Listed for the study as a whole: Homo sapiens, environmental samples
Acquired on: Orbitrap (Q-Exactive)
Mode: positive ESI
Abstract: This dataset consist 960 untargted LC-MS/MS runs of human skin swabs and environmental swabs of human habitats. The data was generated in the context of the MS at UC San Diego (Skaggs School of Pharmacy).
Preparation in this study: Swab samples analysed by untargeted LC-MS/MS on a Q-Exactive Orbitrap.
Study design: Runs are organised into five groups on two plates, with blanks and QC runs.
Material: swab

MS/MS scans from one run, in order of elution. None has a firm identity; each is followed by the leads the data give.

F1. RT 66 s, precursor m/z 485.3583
485.3580:999[precursor] 102.0918:996[C5H12NO+] 184.1696:363[C11H22NO+] 302.2009:110 84.0821:97 385.2778:74 202.1095:63 85.0296:55 103.0958:54 123.1179:37 128.1079:30 185.1746:27 81.0708:19 386.2760:18
Call: Likely formula C26H48N2O6 ([M+H]+, ion C26H49N2O6+). A better scan would help confirm this. (p = 0.71).
Structure candidates for C26H48N2O6 [M+H]+, most likely first: 0.18 CC1(C)CC(OC(=O)CCC(=O)OC2CC(C)(C)N(CCO)C(C)(C)C2)CC(C)(C)N1CCO; 0.04 CC(O)N1C(C)(C)CC(OC(=O)CCC(=O)OC2CC(C)(C)N(C(C)O)C(C)(C)C2)CC1(C)C; 0.78 not listed

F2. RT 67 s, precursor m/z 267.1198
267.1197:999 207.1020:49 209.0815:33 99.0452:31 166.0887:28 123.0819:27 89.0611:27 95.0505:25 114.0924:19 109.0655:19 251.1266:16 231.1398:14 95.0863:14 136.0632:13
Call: Tentative composition C12H20NaO5+. A better scan would help confirm this.

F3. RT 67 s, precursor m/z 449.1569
147.0764:999[C5H11N2O3+] 303.0861:961[C16H15O6+] 130.0500:624[C5H8NO3+] 151.0389:517[C8H7O3+] 304.0893:200 84.0449:191[C4H6NO+] 123.0442:152[C7H7O2+] 139.0407:122 147.0452:75 181.0514:75 148.0812:61 188.0724:46 285.0801:40 193.0521:38
Call: Likely formula C21H24N2O9 ([M+H]+, ion C21H25N2O9+). (p = 0.88).
Structure candidates for C21H24N2O9 [M+H]+, most likely first: 0.15 NC(=O)CCC(NCc1c(O)cc(O)c2c1OC(c1ccc(O)c(O)c1)C(O)C2)C(=O)O (in silico); 0.85 not listed

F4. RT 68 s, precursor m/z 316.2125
316.2117:999[precursor] 216.1230:793[C10H18NO4+] 176.0918:221[C7H14NO4+] 159.0652:180[C7H11O4+] 87.0447:123[C4H7O2+] 217.1265:117 214.1437:71[C11H20NO3+] 114.0917:57[C6H12NO+] 102.0918:51[C5H12NO+] 84.0815:49[C5H10N+] 115.0391:48[C5H7O3+] 85.0653:41[C5H9O+] 99.0444:40[C5H7O2+] 123.1170:39[C9H15+]
Call: Tentatively COC(=O)CCC(=O)OCCN1C(C)(C)CC(O)CC1(C)C (C16H29NO5, [M+H]+). (p = 0.63).
Structure candidates for C16H29NO5 [M+H]+, most likely first: 0.63 COC(=O)CCC(=O)OCCN1C(C)(C)CC(O)CC1(C)C; 0.06 C=C(CC(=O)OC)OOCCN1C(C)(C)CC(O)CC1(C)C; 0.03 COC(=O)CCC(=O)OCCN1C(C)(C)CCC(O)C1(C)C; 0.28 not listed

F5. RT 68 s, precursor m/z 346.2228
102.0918:999[C5H12NO+] 346.2222:554[precursor] 151.0754:390[C9H11O2+] 123.1170:195[C9H15+] 103.0950:66 145.0495:56[C6H9O4+] 81.0705:54[C6H9+] 85.0289:44[C4H5O2+] 114.0918:32 128.1070:31 84.0815:28 169.0862:25 184.1698:23 124.1204:21
Call: Likely formula C17H31NO6 ([M+H]+, ion C17H32NO6+). A better scan would help confirm this. (p = 0.91).
Structure candidates for C17H31NO6 [M+H]+, most likely first: 0.14 CC1(C)CC(OC(=O)CCC(=O)OCCO)CC(C)(C)N1CCO (in silico); 0.05 CC1(C)CC(OCCOC(=O)CCC(=O)O)CC(C)(C)N1CCO (in silico); 0.81 not listed

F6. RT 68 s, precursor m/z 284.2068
239.1488:999[C10H23O6+] 89.0602:627[C4H9O2+] 87.0446:611[C4H7O2+] 133.0860:548 114.0917:166 240.1518:148 219.1227:119 131.0702:110[C6H11O3+] 267.1609:77 177.1141:77 99.0454:71 225.1142:57 202.1108:55 151.0983:49
Call: Tentative composition C12H30NO6+. (p = 0.63).
Structure candidates for C12H26O6 [M+NH4]+, most likely first: 0.18 3,6,9,12,15-Pentaoxaheptadecan-1-ol, CCOCCOCCOCCOCCOCCO; 0.03 CCOC(COCCOCCOCCO)OCC (in silico); 0.79 not listed

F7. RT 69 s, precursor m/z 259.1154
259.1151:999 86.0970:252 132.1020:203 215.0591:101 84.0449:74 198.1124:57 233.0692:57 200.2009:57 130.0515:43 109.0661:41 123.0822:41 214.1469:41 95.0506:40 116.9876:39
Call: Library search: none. No formula scored well. Low-mass fragments fit 86.0970 C5H12N+, 84.0449 C4H6NO+.

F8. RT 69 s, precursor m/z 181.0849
181.0869:999[precursor] 113.9639:668 123.0806:328[C8H11O+] 131.9744:313 95.0496:298[C6H7O+] 123.0442:276[C7H7O2+] 99.0444:230[C5H7O2+] 159.9691:197 165.0908:179 124.0508:170 135.0804:161[C9H11O+] 93.0704:161[C7H9+] 139.0754:130[C8H11O2+] 121.0651:130[C8H9O+]
Call: Tentative composition C10H13O3+. A better scan would help confirm this. (p = 0.76)

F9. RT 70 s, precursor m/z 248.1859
136.0733:999 167.1067:121[C10H15O2+] 161.0962:109 185.1173:95[C10H17O3+] 111.0805:79[C7H11O+] 85.0653:76[C5H9O+] 109.0661:54 121.1026:54 107.0870:50 195.1046:49 137.0782:48 149.0977:46 153.0927:42 123.0820:41
Call: Tentative composition C12H26NO4+. (p = 0.56)

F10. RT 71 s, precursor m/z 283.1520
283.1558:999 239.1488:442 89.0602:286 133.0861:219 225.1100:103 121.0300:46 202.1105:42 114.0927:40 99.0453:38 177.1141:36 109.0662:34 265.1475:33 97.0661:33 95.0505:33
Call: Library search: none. No formula scored well. Low-mass fragments fit 89.0602 C4H9O2+.

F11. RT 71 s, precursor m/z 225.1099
225.1097:999[precursor] 114.0917:701 111.0808:203[C7H11O+] 123.0806:103[C8H11O+] 95.0496:103[C6H7O+] 149.0961:100[C10H13O+] 109.0651:99[C7H9O+] 207.0999:97[C10H16NaO3+] 99.0444:95[C5H7O2+] 151.0755:80[C9H11O2+] 93.0713:72 113.0602:72[C6H9O2+] 95.0859:67[C7H11+] 207.1411:67
Call: Tentative composition C10H18NaO4+. (p = 0.85).
Structure candidates for C10H18O4 [M+Na]+, most likely first: 0.12 Sebacic acid, O=C(O)CCCCCCCCC(=O)O; 0.88 not listed

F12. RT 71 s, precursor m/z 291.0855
139.0390:999[C7H7O3+] 123.0442:565[C7H7O2+] 259.1151:503 147.0441:204[C9H7O2+] 165.0545:191[C9H9O3+] 145.0317:156 207.0652:104[C11H11O4+] 140.0424:94 161.0618:73 179.0723:65 151.0773:60 162.0603:59 84.0456:55 260.1228:55
Call: Tentatively epicatechin, Oc1cc(O)c2c(c1)OC(c1ccc(O)c(O)c1)C(O)C2 (C15H14O6, [M+H]+). A better scan would help confirm this. (p = 0.56).
Structure candidates for C15H14O6 [M+H]+, most likely first: 0.56 epicatechin, Oc1cc(O)c2c(c1)OC(c1ccc(O)c(O)c1)C(O)C2; 0.03 Oc1cc(O)c(CC2OC2c2ccc(O)c(O)c2)c(O)c1; 0.03 2-(2,3-dihydroxyphenyl)-3,4-dihydro-2H-chromene-3,5,7-triol, Oc1cc(O)c2c(c1)OC(c1cccc(O)c1O)C(O)C2; 0.38 not listed

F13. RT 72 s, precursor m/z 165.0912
123.0806:999[C8H11O+] 84.9603:135 124.0839:100 95.0860:83[C7H11+] 148.1120:81 149.0597:78[C9H9O2+] 109.0651:76[C7H9O+] 165.0910:69[precursor] 121.0650:61[C8H9O+] 107.0859:60[C8H11+] 93.0704:51[C7H9+] 141.9786:44 147.0805:38 95.0496:37
Call: Likely formula C10H12O2 ([M+H]+, ion C10H13O2+). (p = 0.83)

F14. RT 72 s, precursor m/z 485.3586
485.3582:999[precursor] 102.0918:962[C5H12NO+] 184.1696:448[C11H22NO+] 302.1955:131[C15H28NO5+] 202.1074:92[C9H16NO4+] 385.2708:85[C20H37N2O5+] 128.1071:80[C7H14NO+] 123.1173:69[C9H15+] 84.0813:68[C5H10N+ tetrahydropyridinium (piperidine type)] 103.0951:56 185.1730:56 85.0297:30 303.2034:27 81.0709:26
Call: Likely CC1(C)CC(OC(=O)CCC(=O)OC2CC(C)(C)N(CCO)C(C)(C)C2)CC(C)(C)N1CCO (C26H48N2O6, [M+H]+). (p = 0.70).
Structure candidates for C26H48N2O6 [M+H]+, most likely first: 0.70 CC1(C)CC(OC(=O)CCC(=O)OC2CC(C)(C)N(CCO)C(C)(C)C2)CC(C)(C)N1CCO; 0.04 CCON1C(C)(C)CC(OC(=O)CCC(=O)OC2CC(C)(C)N(OCC)C(C)(C)C2)CC1(C)C; 0.26 not listed

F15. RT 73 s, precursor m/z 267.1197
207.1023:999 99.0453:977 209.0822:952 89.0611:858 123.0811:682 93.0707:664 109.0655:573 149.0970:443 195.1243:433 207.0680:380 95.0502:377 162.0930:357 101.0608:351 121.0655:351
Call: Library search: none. No formula scored well. Low-mass fragments fit 123.0811 C8H11O+, 109.0655 C7H9O+, 93.0707 C7H9+.

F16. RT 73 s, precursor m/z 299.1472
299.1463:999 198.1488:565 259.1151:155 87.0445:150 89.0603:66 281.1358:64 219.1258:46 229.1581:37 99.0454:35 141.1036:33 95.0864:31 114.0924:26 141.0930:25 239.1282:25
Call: The ion is C13H24NaO6+. A better scan would help confirm this.

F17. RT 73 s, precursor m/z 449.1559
147.0764:999[C5H11N2O3+] 303.0860:911[C16H15O6+] 130.0499:632[C5H8NO3+] 151.0392:494[C8H7O3+] 304.0891:182 84.0450:149[C4H6NO+] 123.0444:147[C7H7O2+] 139.0408:101 181.0517:89 148.0814:77 303.0541:44 193.0516:41 101.0720:36 165.0556:32
Call: Likely formula C21H24N2O9 ([M+H]+, ion C21H25N2O9+). (p = 0.88).
Structure candidates for C21H24N2O9 [M+H]+, most likely first: 0.15 NC(=O)CCC(NCc1c(O)cc(O)c2c1OC(c1ccc(O)c(O)c1)C(O)C2)C(=O)O (in silico); 0.85 not listed

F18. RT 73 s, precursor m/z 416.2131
145.0495:999[C6H9O4+] 85.0290:939[C4H5O2+] 127.0391:419[C6H7O3+] 163.0599:255[C6H11O5+] 97.0290:236[C5H5O2+] 181.0835:208 91.0402:81 146.0543:62 255.1716:59 109.0297:40 300.1002:39 99.0451:39 237.1364:28 86.0328:27
Call: [M+NH4]+ of C16H30O11; a weak lead is CCCCOC1OC(CO)C(OC2OC(CO)C(O)C(O)C2O)C(O)C1O or something close to it. (p = 0.52).
Structure candidates for C16H30O11 [M+NH4]+, most likely first: 0.34 CCCCOC1OC(CO)C(OC2OC(CO)C(O)C(O)C2O)C(O)C1O; 0.66 not listed

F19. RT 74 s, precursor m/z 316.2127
316.2115:999[precursor] 216.1229:882[C10H18NO4+] 214.1437:339[C11H20NO3+] 87.0446:281[C4H7O2+] 176.0916:229[C7H14NO4+] 159.0652:202[C7H11O4+] 217.1266:112 175.0965:92[C8H15O4+] 102.0916:58[C5H12NO+] 85.0653:56[C5H9O+] 115.0392:53[C5H7O3+] 84.0812:51[C5H10N+] 99.0445:49[C5H7O2+] 123.1170:45[C9H15+]
Call: Tentative composition C16H30NO5+. (p = 0.56).
Structure candidates for C16H29NO5 [M+H]+, most likely first: 0.18 COC(=O)CCC(=O)OCCN1C(C)(C)CC(O)CC1(C)C; 0.07 C=C(CC(=O)OC)OOCCN1C(C)(C)CC(O)CC1(C)C; 0.04 CC1(C)CC(O)CC(C)(C)N1CCOC(=O)CCCC(=O)O (in silico); 0.71 not listed

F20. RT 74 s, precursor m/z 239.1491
89.0602:999[C4H9O2+] 133.0860:432 195.1224:377[C8H19O5+] 163.0774:169 99.0445:151[C5H7O2+] 95.0495:150[C6H7O+] 179.0703:141 181.0860:136 221.0797:117 105.0341:115[C7H5O+] 123.0819:107 223.0973:98 109.0653:97[C7H9O+] 193.0860:89
Call: Tentative composition C10H23O6+. (p = 0.60).
Structure candidates for C10H22O6 [M+H]+, most likely first: 0.43 pentaethylene glycol, OCCOCCOCCOCCOCCO; 0.57 not listed

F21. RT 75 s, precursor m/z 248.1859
167.1066:999[C10H15O2+] 161.0959:521 85.0654:482[C5H9O+] 99.0444:469[C5H7O2+] 111.0807:406[C7H11O+] 195.1016:399 185.1172:365[C10H17O3+] 109.0650:295[C7H9O+] 121.1025:262 149.0980:231 95.0869:224 107.0870:186 95.0506:181 125.0975:179
Call: Likely formula C12H22O4 ([M+NH4]+, ion C12H26NO4+). (p = 0.82)

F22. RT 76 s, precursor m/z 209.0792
149.0597:999[C9H9O2+] 209.0786:711[precursor] 151.0754:673[C9H11O2+] 109.0651:597[C7H9O+] 105.0339:462[C7H5O+] 121.0650:389[C8H9O+] 149.0960:340 123.0806:318[C8H11O+] 95.0496:315[C6H7O+] 99.0445:283[C5H7O2+] 107.0861:275[C8H11+] 136.0757:231 135.0804:227[C9H11O+] 167.0701:217[C9H11O3+]
Call: Tentative composition C9H14NaO4+. A better scan would help confirm this. (p = 0.72)

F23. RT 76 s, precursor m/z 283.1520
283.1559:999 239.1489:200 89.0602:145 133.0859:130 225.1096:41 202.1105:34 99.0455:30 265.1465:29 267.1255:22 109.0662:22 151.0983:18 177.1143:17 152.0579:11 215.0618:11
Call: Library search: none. No formula scored well. Low-mass fragments fit 89.0602 C4H9O2+.

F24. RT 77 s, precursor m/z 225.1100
225.1097:999[precursor] 100.1125:232 95.0497:104[C6H7O+] 114.0917:97 109.0651:95[C7H9O+] 149.0962:95[C10H13O+] 99.0445:64[C5H7O2+] 209.1660:62 207.1381:62 207.0991:61[C10H16NaO3+] 123.0806:60[C8H11O+] 111.0808:56[C7H11O+] 107.0858:52[C8H11+] 93.0704:49[C7H9+]
Call: Tentative composition C10H18NaO4+. (p = 0.74)

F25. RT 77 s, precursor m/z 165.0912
123.0807:999[C8H11O+] 84.9603:111 124.0839:108 109.0651:84[C7H9O+] 148.1121:83 95.0860:81[C7H11+] 107.0859:64[C8H11+] 165.0910:60[precursor] 147.0804:48[C10H11O+] 119.0858:42[C9H11+] 141.9786:41 81.0705:39 93.0704:38 149.0962:35
Call: Likely formula C10H12O2 ([M+H]+, ion C10H13O2+). (p = 0.83)

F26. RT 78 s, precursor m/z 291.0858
139.0390:999[C7H7O3+] 123.0442:582[C7H7O2+] 259.1150:455 165.0546:177[C9H9O3+] 147.0442:172[C9H7O2+] 207.0654:114[C11H11O4+] 151.0755:81[C9H11O2+] 140.0441:72 145.0335:60 291.0886:58[precursor] 260.1220:55 161.0618:51 209.1205:47 95.0506:44
Call: Tentatively epicatechin, Oc1cc(O)c2c(c1)OC(c1ccc(O)c(O)c1)C(O)C2 (C15H14O6, [M+H]+). A better scan would help confirm this. (p = 0.57).
Structure candidates for C15H14O6 [M+H]+, most likely first: 0.57 epicatechin, Oc1cc(O)c2c(c1)OC(c1ccc(O)c(O)c1)C(O)C2; 0.03 Oc1cc(O)c(CC2OC2c2ccc(O)c(O)c2)c(O)c1; 0.03 2-(2,3-dihydroxyphenyl)-3,4-dihydro-2H-chromene-3,5,7-triol, Oc1cc(O)c2c(c1)OC(c1cccc(O)c1O)C(O)C2; 0.37 not listed

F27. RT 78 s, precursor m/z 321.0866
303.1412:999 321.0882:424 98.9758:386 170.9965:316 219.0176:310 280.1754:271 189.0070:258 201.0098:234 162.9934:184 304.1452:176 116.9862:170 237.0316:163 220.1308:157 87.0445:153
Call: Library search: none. No formula scored well. Low-mass fragments fit 87.0445 C4H7O2+.

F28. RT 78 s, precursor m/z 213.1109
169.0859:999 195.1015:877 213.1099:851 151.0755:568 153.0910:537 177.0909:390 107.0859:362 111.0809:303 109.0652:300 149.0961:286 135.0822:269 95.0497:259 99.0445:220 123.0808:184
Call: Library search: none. No formula scored well. Precursor loses H2O to 195.1015, 2 H2O to 177.0909, C2H4O2 to 153.0910, CH2O2 + H2O to 149.0961. Low-mass fragments fit 123.0808 C8H11O+, 111.0809 C7H11O+, 109.0652 C7H9O+, 107.0859 C8H11+, 99.0445 C5H7O2+, 95.0497 C6H7O+.

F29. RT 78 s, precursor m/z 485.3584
102.0918:999[C5H12NO+] 485.3584:982[precursor] 184.1697:228[C11H22NO+] 302.1962:165[C15H28NO5+] 123.1182:91 128.1084:79 84.0819:67 103.0962:64 225.1129:58[C12H17O4+] 81.0706:35 145.0507:24 283.1560:23 85.0295:23 202.1090:18
Call: Likely CC1(C)CC(OC(=O)CCC(=O)OC2CC(C)(C)N(CCO)C(C)(C)C2)CC(C)(C)N1CCO (C26H48N2O6, [M+H]+). Class: Piperidines. (p = 0.72).
Structure candidates for C26H48N2O6 [M+H]+, most likely first: 0.72 CC1(C)CC(OC(=O)CCC(=O)OC2CC(C)(C)N(CCO)C(C)(C)C2)CC(C)(C)N1CCO; 0.04 CCON1C(C)(C)CC(OC(=O)CCC(=O)OC2CC(C)(C)N(OCC)C(C)(C)C2)CC1(C)C; 0.24 not listed
